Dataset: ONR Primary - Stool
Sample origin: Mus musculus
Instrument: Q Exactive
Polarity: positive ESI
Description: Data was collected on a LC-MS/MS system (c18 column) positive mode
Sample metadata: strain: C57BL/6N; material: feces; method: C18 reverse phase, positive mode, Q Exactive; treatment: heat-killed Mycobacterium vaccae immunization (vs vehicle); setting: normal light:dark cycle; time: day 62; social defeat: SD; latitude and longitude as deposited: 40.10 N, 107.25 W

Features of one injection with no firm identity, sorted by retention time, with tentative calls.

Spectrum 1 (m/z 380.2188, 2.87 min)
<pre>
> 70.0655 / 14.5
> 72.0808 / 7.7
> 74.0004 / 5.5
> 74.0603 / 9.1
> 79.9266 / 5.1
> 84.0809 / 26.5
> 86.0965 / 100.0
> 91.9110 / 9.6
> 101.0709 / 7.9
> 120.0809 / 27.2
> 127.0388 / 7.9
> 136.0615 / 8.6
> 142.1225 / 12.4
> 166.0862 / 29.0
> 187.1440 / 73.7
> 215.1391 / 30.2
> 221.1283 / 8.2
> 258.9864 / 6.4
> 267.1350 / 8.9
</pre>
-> [M+H]+ of C19H29N3O5; a weak lead is Thr-Ile-Phe, CCC(C)C(NC(=O)C(N)C(C)O)C(=O)NC(Cc1ccccc1)C(=O)O or something close to it.
Possible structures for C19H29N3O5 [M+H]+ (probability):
- Thr-Ile-Phe, CCC(C)C(NC(=O)C(N)C(C)O)C(=O)NC(Cc1ccccc1)C(=O)O 0.44
- Thr-Leu-Phe, CC(C)CC(NC(=O)C(N)C(C)O)C(=O)NC(Cc1ccccc1)C(=O)O 0.07
- something else 0.49
Assigned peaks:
- 267.1350: C13H19N2O4+
- 221.1283: C12H17N2O2+
- 215.1391: C10H19N2O3+
- 187.1440: C9H19N2O2+
- 166.0862: C9H12NO2+
- 142.1225: C8H16NO+
- 127.0388: C6H7O3+
- 120.0809: C8H10N+
- 101.0709: C4H9N2O+
- 86.0965: C5H12N+
- 84.0809: C5H10N+
- 74.0603: C3H8NO+
- 72.0808: C4H10N+
- 70.0655: C4H8N+

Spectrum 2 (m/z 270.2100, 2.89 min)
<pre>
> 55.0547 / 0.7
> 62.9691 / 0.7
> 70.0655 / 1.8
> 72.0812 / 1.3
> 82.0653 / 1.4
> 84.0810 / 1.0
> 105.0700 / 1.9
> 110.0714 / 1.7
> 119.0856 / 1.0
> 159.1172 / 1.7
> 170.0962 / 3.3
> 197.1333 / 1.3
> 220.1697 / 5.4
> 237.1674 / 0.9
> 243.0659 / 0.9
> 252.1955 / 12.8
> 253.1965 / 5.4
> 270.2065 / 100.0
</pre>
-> Small ions: 70.0655 C4H8N+, 55.0547 C4H7+. Formula: undetermined. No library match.

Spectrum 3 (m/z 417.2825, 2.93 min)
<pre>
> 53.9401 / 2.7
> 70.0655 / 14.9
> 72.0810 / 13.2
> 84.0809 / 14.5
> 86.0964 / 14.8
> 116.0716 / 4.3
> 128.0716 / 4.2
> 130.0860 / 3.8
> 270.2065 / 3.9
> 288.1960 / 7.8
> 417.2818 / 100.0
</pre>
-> Small ions: 130.0860 C6H12NO2+, 86.0964 C5H12N+, 84.0809 C5H10N+, 72.0810 C4H10N+, 70.0655 C4H8N+. Formula: undetermined. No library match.

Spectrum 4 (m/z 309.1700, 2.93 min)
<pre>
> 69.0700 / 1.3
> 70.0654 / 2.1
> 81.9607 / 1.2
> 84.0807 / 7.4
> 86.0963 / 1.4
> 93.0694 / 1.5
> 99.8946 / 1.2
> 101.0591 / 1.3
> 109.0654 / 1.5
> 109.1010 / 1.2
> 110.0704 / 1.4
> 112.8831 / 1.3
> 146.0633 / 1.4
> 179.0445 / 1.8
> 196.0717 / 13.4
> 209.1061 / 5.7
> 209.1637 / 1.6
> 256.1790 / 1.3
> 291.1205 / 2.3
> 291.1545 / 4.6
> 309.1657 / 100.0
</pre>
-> Small ions: 109.1010 C8H13+, 109.0654 C7H9O+, 93.0694 C7H9+, 86.0963 C5H12N+, 84.0807 C5H10N+, 70.0654 C4H8N+, 69.0700 C5H9+. Formula: undetermined. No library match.

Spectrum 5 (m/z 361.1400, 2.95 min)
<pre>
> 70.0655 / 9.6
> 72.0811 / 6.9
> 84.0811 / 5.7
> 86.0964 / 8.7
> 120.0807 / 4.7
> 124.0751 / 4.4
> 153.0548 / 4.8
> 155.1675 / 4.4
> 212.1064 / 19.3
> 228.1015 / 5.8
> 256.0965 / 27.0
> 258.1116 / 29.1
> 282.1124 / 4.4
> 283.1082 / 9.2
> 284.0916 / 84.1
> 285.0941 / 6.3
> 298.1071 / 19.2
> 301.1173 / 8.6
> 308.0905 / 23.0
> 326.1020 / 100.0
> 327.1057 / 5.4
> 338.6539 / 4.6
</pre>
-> Tentative composition C18H21N2O6+. This spectrum alone may not be enough to confirm it.
Assigned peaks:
- 326.1020: C18H16NO5+ (loss of H2O + NH3)
- 308.0905: C18H14NO4+ (loss of 2 H2O + NH3)
- 301.1173: C16H17N2O4+ (loss of C2H4O2)
- 298.1071: C17H16NO4+ (loss of CH5NO2)
- 284.0916: C16H14NO4+ (loss of C2H7NO2)
- 283.1082: C16H15N2O3+ (loss of C2H6O3)
- 282.1124: C17H16NO3+ (loss of CH5NO3)
- 258.1116: C15H16NO3+
- 256.0965: C15H14NO3+
- 228.1015: C14H14NO2+
- 212.1064: C14H14NO+
- 153.0548: C8H9O3+
- 124.0751: C7H10NO+
- 120.0807: C8H10N+
- 86.0964: C5H12N+
- 84.0811: C5H10N+
- 72.0811: C4H10N+
- 70.0655: C4H8N+

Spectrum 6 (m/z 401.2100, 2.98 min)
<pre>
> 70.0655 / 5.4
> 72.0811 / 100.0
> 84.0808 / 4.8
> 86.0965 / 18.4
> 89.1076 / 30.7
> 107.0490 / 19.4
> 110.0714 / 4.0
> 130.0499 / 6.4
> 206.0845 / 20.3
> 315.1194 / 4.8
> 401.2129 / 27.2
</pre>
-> Small ions: 130.0499 C5H8NO3+, 107.0490 C7H7O+, 89.1076 C4H13N2+, 86.0965 C5H12N+, 72.0811 C4H10N+, 70.0655 C4H8N+. Tentative formulas, best first: C19H33N2O5S+ (67% of fragment height). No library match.

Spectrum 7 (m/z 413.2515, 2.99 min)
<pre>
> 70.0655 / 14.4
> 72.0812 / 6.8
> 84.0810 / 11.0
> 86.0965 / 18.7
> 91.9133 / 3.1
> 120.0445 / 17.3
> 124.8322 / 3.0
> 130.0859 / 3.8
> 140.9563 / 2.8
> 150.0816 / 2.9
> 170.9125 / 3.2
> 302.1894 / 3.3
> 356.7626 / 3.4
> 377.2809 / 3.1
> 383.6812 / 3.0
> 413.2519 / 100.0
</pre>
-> Small ions: 86.0965 C5H12N+, 84.0810 C5H10N+, 72.0812 C4H10N+, 70.0655 C4H8N+. Formula: undetermined. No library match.

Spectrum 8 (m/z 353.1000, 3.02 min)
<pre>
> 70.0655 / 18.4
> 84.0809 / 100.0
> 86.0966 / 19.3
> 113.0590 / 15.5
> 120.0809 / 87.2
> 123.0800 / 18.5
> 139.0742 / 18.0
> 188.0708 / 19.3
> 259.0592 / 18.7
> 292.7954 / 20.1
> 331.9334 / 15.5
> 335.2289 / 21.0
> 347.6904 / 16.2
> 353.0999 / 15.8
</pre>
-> Small ions: 120.0809 C8H10N+, 86.0966 C5H12N+, 84.0809 C5H10N+, 70.0655 C4H8N+. Formula: undetermined. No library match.

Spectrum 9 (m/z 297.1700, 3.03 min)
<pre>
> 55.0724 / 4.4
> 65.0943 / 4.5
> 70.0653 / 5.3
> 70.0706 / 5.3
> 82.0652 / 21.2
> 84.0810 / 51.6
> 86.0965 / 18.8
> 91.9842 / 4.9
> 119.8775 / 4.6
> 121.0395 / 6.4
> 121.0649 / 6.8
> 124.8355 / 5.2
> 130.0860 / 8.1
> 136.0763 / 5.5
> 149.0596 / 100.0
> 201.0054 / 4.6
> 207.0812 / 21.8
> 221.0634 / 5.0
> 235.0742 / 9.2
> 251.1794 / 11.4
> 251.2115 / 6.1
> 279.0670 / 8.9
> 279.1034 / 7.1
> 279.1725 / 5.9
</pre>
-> Small ions: 136.0763 C8H10NO+, 130.0860 C6H12NO2+, 121.0649 C8H9O+, 86.0965 C5H12N+, 84.0810 C5H10N+, 82.0652 C5H8N+, 70.0653 C4H8N+. Formula: undetermined. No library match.

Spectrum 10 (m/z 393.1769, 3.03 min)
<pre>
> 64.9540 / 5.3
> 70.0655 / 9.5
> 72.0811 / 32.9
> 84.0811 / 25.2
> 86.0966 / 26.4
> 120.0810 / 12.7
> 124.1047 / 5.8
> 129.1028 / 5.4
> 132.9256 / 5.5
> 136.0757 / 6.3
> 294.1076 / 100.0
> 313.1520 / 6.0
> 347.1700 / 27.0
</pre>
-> Small ions: 136.0757 C8H10NO+, 129.1028 C6H13N2O+, 120.0810 C8H10N+, 86.0966 C5H12N+, 84.0811 C5H10N+, 72.0811 C4H10N+, 70.0655 C4H8N+. Tentative formulas, best first: C18H25N4O6+ (86% of fragment height). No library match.

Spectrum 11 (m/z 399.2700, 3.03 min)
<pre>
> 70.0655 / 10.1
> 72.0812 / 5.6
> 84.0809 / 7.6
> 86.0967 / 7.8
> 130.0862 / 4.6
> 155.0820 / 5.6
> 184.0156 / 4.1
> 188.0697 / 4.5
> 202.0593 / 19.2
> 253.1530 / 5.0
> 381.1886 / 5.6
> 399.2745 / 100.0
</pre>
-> Small ions: 155.0820 C7H11N2O2+, 130.0862 C6H12NO2+, 86.0967 C5H12N+, 84.0809 C5H10N+, 72.0812 C4H10N+, 70.0655 C4H8N+. Formula: undetermined. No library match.

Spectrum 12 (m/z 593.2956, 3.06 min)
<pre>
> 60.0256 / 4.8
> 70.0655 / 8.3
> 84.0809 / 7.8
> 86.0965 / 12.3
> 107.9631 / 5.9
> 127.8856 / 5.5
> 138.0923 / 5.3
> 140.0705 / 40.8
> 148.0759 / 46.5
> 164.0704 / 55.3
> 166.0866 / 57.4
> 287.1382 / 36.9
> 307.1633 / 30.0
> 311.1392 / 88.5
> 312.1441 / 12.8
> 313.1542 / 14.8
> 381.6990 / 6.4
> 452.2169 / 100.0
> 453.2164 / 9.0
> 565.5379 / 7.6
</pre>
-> Likely formula C32H40N4O7 ([M+H]+, ion C32H41N4O7+).
Assigned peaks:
- 453.2164: C29H29N2O3+
- 452.2169: C25H30N3O5+
- 313.1542: C18H21N2O3+
- 311.1392: C18H19N2O3+
- 287.1382: C16H19N2O3+
- 166.0866: C9H12NO2+
- 164.0704: C9H10NO2+
- 148.0759: C9H10NO+
- 140.0705: C7H10NO2+
- 138.0923: C8H12NO+
- 86.0965: C5H12N+
- 84.0809: C5H10N+
- 70.0655: C4H8N+

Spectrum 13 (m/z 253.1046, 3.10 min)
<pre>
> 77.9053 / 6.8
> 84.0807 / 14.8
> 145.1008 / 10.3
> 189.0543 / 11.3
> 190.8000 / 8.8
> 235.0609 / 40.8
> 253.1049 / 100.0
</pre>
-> Small ions: 84.0807 C5H10N+. Formula: undetermined. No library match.

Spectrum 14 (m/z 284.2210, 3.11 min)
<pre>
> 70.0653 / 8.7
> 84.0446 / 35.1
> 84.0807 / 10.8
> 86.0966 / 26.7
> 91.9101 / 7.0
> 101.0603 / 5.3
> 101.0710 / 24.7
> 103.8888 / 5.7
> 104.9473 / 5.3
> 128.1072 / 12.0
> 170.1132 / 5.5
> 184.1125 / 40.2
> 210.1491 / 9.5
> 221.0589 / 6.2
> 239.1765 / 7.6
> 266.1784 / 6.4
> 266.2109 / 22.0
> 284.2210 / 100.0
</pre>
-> Tentative composition C16H30NO3+. A better scan would help confirm this.
Assigned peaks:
- 284.2210: C16H30NO3+ precursor
- 266.2109: C16H28NO2+ (loss of H2O)
- 210.1491: C12H20NO2+ (loss of C4H10O)
- 128.1072: C7H14NO+
- 101.0603: C5H9O2+
- 86.0966: C5H12N+
- 84.0807: C5H10N+
- 84.0446: C4H6NO+
- 70.0653: C4H8N+

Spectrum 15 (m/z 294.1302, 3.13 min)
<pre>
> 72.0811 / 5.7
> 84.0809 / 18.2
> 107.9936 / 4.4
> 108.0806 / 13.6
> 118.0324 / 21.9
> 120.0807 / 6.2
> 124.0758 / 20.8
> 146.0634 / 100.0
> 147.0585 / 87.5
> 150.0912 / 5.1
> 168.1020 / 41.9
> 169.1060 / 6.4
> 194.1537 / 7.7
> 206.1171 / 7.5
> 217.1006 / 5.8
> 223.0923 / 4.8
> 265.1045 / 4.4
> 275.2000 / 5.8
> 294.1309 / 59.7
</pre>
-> Small ions: 150.0912 C9H12NO+, 124.0758 C7H10NO+, 120.0807 C8H10N+, 108.0806 C7H10N+, 84.0809 C5H10N+, 72.0811 C4H10N+. Tentative formulas, best first: C11H24N3O2S2+ (83% of fragment height). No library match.

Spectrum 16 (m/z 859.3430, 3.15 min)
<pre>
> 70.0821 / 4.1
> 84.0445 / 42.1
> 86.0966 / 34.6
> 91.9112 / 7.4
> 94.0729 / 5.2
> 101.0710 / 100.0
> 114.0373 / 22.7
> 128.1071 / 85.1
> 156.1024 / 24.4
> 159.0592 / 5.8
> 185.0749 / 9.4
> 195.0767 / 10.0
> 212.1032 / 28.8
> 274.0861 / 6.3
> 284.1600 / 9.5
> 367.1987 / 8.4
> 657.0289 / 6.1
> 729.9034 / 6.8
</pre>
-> Small ions: 156.1024 C8H14NO2+, 128.1071 C7H14NO+, 101.0710 C4H9N2O+, 86.0966 C5H12N+, 84.0445 C4H6NO+. Formula: undetermined. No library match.
